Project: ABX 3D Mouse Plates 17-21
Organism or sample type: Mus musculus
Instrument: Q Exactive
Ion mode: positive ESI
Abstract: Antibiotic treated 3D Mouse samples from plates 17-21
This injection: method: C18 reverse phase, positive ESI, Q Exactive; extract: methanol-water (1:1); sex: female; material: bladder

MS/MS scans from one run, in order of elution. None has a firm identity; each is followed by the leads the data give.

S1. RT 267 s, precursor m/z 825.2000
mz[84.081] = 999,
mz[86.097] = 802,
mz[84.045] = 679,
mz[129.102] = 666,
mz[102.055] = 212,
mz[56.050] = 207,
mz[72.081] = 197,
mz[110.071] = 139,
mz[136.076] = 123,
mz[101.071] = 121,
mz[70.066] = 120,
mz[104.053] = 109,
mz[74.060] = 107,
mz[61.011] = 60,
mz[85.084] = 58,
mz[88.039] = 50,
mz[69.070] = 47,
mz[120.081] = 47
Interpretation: No annotation.

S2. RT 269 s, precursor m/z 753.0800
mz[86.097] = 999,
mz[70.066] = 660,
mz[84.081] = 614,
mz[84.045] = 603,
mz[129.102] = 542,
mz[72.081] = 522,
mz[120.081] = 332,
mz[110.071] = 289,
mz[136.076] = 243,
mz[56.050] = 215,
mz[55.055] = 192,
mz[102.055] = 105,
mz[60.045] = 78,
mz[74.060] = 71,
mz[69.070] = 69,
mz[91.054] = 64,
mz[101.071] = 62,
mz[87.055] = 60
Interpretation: No annotation.

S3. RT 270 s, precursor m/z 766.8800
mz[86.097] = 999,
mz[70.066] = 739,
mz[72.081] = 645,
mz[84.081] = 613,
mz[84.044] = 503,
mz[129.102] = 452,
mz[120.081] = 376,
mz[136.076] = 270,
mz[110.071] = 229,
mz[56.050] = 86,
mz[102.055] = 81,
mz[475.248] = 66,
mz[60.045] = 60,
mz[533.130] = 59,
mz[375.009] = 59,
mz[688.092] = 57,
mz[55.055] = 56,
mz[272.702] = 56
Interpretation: No confident match or formula.

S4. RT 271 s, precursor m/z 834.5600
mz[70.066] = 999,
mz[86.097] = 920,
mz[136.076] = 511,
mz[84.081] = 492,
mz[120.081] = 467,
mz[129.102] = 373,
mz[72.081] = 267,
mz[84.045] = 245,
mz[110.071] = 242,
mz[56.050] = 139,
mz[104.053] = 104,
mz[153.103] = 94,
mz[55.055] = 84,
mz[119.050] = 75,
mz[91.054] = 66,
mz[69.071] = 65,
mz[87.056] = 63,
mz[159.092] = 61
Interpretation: Unknown.

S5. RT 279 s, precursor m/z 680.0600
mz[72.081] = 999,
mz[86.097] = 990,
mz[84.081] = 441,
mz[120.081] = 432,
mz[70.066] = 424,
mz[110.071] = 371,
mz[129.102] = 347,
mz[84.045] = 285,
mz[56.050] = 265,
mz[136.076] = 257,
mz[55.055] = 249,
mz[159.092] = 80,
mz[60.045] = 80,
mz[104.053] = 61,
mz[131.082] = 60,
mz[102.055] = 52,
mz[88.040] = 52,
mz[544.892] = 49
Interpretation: No confident match or formula.

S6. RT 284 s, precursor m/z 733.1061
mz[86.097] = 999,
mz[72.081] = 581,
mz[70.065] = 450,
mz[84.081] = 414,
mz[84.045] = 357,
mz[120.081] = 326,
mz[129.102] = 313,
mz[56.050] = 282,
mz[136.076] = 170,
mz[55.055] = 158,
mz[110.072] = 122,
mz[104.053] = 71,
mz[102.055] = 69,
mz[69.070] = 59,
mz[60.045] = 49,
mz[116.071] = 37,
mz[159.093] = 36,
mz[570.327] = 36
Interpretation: No confident match or formula.

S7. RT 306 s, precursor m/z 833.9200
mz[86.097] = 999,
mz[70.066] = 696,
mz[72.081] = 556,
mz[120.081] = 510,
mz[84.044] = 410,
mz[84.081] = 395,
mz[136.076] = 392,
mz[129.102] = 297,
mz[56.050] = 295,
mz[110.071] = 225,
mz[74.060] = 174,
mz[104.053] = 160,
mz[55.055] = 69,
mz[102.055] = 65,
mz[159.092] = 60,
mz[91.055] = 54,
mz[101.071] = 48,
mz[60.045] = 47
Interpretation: Unknown.

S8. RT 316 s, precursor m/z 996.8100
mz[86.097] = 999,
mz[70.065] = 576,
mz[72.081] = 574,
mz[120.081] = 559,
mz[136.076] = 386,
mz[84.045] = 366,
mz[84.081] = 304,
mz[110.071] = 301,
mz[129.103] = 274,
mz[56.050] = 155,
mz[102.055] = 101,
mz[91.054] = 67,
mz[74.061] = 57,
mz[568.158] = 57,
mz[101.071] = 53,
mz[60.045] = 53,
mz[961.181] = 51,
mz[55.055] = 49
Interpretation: No annotation.

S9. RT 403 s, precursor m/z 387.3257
mz[387.327] = 999 [C26H43O2+ (precursor)],
mz[109.101] = 424 [C8H13+],
mz[95.085] = 263 [C7H11+],
mz[81.070] = 235 [C6H9+],
mz[111.117] = 83 [C8H15+],
mz[376.066] = 62,
mz[196.208] = 59,
mz[274.204] = 56,
mz[153.808] = 55,
mz[97.930] = 46
Interpretation: Tentative composition C26H43O2+. Confidence 0.86.
Chance of each structure for C26H42O2 [M+H]+: 22% CC(C)CCCC(C)C1CCC2C3C(=O)C4CC(=O)CCC4(C)C3CCC12C; 17% CC(C)CCCC(C)C1CCC2C3CC=C4OC(=O)CCC4(C)C3CCC12C; 10% CC(C)CCCC(C)C1CCC2C3CCC4=CC(=O)OCC4(C)C3CCC12C; 51% none of these

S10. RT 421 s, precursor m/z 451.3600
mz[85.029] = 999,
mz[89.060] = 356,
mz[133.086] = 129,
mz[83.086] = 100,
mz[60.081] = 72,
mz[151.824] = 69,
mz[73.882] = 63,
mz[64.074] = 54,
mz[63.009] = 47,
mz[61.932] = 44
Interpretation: Unknown.

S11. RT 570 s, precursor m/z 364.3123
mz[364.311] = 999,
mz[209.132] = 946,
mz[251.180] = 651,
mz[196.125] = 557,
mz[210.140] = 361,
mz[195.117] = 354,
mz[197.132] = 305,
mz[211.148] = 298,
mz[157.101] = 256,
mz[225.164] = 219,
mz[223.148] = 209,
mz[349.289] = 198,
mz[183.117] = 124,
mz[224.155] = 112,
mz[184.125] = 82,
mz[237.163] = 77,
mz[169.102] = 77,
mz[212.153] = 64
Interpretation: No confident match or formula.
